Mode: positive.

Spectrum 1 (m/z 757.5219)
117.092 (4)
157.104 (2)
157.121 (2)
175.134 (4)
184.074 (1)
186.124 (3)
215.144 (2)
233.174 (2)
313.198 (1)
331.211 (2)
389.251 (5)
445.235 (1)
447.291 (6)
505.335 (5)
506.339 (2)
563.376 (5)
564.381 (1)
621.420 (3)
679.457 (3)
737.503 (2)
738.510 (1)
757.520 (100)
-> Best ion formula, uncertain: C42H75N2NaO6P+. This ion alone may not settle the call. Retention 9.4 min.
Peak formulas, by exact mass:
  117.092 C6H13O2+
  157.121 C9H17O2+
  186.124 C11H17NNa+
  215.144 C15H19O+
  757.520 precursor

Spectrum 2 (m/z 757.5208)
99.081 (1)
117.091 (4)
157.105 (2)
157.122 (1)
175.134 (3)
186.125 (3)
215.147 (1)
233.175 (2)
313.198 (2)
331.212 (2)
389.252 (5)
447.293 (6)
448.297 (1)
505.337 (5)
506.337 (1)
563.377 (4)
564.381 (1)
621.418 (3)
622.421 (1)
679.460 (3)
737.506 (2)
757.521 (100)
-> Best ion formula, uncertain: C42H75N2NaO6P+. This ion alone may not settle the call. Retention 9.4 min.
Peak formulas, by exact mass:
  99.081 C6H11O+
  117.091 C6H13O2+
  157.122 C9H17O2+
  175.134 C9H19O3+
  186.125 C11H17NNa+
  447.293 C20H45N2NaO5P+
  757.521 precursor

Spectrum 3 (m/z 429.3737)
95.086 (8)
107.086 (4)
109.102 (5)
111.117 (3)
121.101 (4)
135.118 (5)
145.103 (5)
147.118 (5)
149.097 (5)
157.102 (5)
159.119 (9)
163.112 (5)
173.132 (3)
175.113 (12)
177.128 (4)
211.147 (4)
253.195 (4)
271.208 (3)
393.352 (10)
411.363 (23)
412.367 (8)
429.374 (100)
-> [M+H]+ of C29H48O2; a weak lead is CCC(CCC(C)C1CCC2C3C(=O)C=C4CC(O)CCC4(C)C3CCC12C)C(C)C or something close to it. Likely class: Steroids and steroid derivatives. Retention 9.4 min.
Candidates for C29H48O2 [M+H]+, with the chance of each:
  0.35 CCC(CCC(C)C1CCC2C3C(=O)C=C4CC(O)CCC4(C)C3CCC12C)C(C)C
  0.07 CCC(CCC(C)C1CCC2C3C(C=O)=C4CC(O)CCC4(C)C3CCC12C)C(C)C
  0.05 Stigmastane-3,6-dione, CCC(CCC(C)C1CCC2C3CC(=O)C4CC(=O)CCC4(C)C3CCC12C)C(C)C
  0.53 something else
Peak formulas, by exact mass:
  95.086 C7H11+
  107.086 C8H11+
  109.102 C8H13+
  111.117 C8H15+
  121.101 C9H13+
  135.118 C10H15+
  145.103 C11H13+
  147.118 C11H15+
  149.097 C10H13O+
  157.102 C12H13+
  159.119 C12H15+
  163.112 C11H15O+
  173.132 C13H17+
  175.113 C12H15O+
  177.128 C12H17O+
  211.147 C16H19+
  271.208 C19H27O+
  393.352 C29H45+
  411.363 C29H47O+
  429.374 precursor

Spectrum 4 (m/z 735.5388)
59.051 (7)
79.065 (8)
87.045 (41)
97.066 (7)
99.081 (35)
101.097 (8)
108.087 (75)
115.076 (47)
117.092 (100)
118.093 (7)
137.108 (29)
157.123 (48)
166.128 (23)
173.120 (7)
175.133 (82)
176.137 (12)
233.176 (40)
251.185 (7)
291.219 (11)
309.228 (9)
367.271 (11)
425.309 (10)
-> Best ion formula, uncertain: C42H76N2O6P+. This scan alone may not settle the call. Retention 9.4 min.
Peak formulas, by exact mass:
  87.045 C4H7O2+
  97.066 C6H9O+
  99.081 C6H11O+
  101.097 C6H13O+
  115.076 C6H11O2+
  117.092 C6H13O2+
  157.123 C9H17O2+
  175.133 C9H19O3+
  425.309 C28H41O3+

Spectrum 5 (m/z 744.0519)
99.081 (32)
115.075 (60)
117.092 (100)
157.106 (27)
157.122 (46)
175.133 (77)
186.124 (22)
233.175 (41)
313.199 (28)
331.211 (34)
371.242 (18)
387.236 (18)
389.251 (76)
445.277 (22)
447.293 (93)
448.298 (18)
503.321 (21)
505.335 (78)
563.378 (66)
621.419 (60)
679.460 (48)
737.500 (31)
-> No annotation. Retention 9.5 min.

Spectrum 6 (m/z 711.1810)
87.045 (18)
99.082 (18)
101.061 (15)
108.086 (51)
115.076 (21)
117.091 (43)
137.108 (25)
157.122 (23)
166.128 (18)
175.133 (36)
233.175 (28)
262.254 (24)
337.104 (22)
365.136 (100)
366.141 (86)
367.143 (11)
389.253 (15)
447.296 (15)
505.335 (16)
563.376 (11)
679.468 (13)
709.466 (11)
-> By mass alone: 137.108 C8H13N2+, 87.045 C4H7O2+. Retention 9.5 min.

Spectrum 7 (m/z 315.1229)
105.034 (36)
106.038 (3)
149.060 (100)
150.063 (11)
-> [M+H]+ of C18H18O5; probably Diethylene glycol dibenzoate, O=C(OCCOCCOC(=O)c1ccccc1)c1ccccc1 or a near isomer. Retention 9.5 min.
Candidates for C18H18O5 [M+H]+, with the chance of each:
  0.42 Diethylene glycol dibenzoate, O=C(OCCOCCOC(=O)c1ccccc1)c1ccccc1
  0.58 something else
Peak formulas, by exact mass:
  105.034 C7H5O+
  149.060 C9H9O2+

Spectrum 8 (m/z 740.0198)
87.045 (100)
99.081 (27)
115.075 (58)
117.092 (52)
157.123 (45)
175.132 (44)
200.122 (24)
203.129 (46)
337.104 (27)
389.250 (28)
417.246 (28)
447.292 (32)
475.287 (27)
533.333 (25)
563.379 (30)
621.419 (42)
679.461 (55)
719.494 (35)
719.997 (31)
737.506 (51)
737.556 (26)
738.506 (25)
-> By mass alone: 87.045 C4H7O2+. Retention 9.5 min.

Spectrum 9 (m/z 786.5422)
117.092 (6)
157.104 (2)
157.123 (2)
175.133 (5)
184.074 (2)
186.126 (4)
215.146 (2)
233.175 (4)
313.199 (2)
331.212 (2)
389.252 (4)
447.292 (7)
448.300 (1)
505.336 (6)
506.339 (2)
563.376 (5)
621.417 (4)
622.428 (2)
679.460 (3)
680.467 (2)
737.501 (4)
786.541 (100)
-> Likely the lipid PC O-36:6 (C44H78NO7P, [M+Na]+). This ion alone may not settle the call. Retention 9.6 min.
Peak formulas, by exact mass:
  117.092 C6H13O2+
  157.123 C9H17O2+
  175.133 C9H19O3+
  186.126 C11H17NNa+
  233.175 C12H25O4+
  786.541 precursor

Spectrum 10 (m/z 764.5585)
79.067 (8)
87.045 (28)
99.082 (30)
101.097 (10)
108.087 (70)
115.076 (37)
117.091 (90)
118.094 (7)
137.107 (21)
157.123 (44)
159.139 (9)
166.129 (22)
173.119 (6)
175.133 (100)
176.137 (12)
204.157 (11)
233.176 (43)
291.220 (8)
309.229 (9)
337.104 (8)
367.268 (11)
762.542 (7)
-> Best ion formula, uncertain: C44H79NO7P+. This scan alone may not settle the call. Retention 9.6 min.
Peak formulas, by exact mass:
  87.045 C4H7O2+
  99.082 C6H11O+
  101.097 C6H13O+
  115.076 C6H11O2+
  117.091 C6H13O2+
  157.123 C9H17O2+
  159.139 C9H19O2+
  173.119 C9H17O3+
  175.133 C9H19O3+
  233.176 C12H25O4+

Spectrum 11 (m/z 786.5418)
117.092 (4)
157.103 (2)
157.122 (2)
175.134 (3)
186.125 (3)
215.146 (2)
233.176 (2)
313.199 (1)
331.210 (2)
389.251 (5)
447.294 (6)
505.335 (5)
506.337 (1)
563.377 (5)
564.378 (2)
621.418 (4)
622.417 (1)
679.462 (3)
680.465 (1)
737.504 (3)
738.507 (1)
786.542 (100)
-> Best ion formula, uncertain: C44H78NNaO7P+. This ion alone may not settle the call. Retention 9.6 min.

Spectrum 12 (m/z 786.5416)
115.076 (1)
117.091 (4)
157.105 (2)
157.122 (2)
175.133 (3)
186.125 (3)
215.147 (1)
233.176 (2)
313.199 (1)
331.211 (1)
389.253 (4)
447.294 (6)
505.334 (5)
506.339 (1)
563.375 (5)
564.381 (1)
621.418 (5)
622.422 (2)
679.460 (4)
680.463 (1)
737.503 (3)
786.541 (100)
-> Best ion formula, uncertain: C44H78NNaO7P+. This ion alone may not settle the call. Retention 9.7 min.

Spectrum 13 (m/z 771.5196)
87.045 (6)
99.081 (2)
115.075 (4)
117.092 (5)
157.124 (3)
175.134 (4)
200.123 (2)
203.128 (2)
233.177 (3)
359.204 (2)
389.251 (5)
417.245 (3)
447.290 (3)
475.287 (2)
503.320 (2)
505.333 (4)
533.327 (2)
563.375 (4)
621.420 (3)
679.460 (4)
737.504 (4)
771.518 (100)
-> By mass alone: 87.045 C4H7O2+. Retention 9.8 min.

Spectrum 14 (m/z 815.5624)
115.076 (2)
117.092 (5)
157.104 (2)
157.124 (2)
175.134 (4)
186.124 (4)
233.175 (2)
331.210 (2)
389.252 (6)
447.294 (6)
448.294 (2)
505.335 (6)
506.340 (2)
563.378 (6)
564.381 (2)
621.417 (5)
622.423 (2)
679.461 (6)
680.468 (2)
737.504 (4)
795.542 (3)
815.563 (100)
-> Best ion formula, uncertain: C46H81NaO8P+. This ion alone may not settle the call. Retention 9.8 min.
Peak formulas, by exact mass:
  115.076 C6H11O2+
  117.092 C6H13O2+
  157.124 C9H17O2+
  175.134 C9H19O3+
  233.175 C12H25O4+
  737.504 C40H75NaO8P+
  815.563 precursor

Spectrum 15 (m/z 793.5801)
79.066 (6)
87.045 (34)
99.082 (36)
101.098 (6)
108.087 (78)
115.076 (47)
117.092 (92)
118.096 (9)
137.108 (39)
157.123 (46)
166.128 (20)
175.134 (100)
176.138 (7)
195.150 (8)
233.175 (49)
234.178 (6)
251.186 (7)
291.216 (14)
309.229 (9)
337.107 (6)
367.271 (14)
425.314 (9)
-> By mass alone: 87.045 C4H7O2+. Retention 9.8 min.

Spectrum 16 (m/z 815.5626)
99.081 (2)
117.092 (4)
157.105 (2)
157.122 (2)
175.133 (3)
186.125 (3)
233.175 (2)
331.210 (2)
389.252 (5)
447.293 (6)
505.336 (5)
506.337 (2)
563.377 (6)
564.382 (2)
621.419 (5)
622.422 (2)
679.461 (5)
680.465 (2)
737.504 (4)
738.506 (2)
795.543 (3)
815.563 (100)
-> Best ion formula, uncertain: C46H81NaO8P+. This ion alone may not settle the call. Retention 9.9 min.

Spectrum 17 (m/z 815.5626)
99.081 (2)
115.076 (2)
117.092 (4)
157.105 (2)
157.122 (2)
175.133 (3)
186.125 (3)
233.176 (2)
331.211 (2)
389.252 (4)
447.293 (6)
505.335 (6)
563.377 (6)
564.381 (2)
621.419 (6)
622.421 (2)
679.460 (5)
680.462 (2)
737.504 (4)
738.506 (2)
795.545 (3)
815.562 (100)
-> Best ion formula, uncertain: C46H81NaO8P+. This ion alone may not settle the call. Retention 9.9 min.

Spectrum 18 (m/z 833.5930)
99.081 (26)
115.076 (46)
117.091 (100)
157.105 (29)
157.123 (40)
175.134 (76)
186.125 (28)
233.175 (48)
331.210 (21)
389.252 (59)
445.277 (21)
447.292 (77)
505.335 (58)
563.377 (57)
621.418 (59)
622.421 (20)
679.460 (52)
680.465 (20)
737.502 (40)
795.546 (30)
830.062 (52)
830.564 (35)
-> No confident match or formula. Retention 10.1 min.

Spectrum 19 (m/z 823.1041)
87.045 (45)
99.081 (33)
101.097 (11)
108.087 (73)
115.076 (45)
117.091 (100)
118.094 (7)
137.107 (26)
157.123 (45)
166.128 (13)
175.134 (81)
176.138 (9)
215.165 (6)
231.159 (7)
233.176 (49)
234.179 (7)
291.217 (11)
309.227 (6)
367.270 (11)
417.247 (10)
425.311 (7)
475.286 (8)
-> By mass alone: 87.045 C4H7O2+. Retention 10.1 min.

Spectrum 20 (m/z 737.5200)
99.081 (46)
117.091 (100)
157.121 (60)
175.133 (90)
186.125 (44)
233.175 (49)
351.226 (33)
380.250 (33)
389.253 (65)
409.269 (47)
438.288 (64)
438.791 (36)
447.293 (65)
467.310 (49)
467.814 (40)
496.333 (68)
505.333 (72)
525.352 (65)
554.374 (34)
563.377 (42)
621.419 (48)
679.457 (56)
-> A weak lead: SM 36:6;O3, C41H73N2O7P, [M+H]+. This scan alone may not settle the call. Retention 10.2 min.
Peak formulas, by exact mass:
  99.081 C6H11O+
  117.091 C6H13O2+
  157.121 C9H17O2+
  175.133 C9H19O3+
  447.293 C23H44O6P+
  621.419 C38H58N2O3P+

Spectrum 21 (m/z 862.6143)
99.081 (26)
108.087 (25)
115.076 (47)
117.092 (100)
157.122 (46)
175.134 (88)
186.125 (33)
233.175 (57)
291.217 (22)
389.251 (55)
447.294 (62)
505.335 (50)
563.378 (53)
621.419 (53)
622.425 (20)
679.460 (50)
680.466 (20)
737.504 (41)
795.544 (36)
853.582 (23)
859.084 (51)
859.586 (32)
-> No confident match or formula. Retention 10.3 min.

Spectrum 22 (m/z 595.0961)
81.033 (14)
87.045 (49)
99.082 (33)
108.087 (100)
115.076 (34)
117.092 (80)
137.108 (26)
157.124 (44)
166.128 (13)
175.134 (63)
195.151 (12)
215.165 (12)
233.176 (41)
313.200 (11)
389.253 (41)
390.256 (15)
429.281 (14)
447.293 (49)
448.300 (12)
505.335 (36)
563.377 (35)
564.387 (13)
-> By mass alone: 87.045 C4H7O2+. Retention 10.5 min.

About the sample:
Organism: Homo sapiens
MS platform: maXis
Preparation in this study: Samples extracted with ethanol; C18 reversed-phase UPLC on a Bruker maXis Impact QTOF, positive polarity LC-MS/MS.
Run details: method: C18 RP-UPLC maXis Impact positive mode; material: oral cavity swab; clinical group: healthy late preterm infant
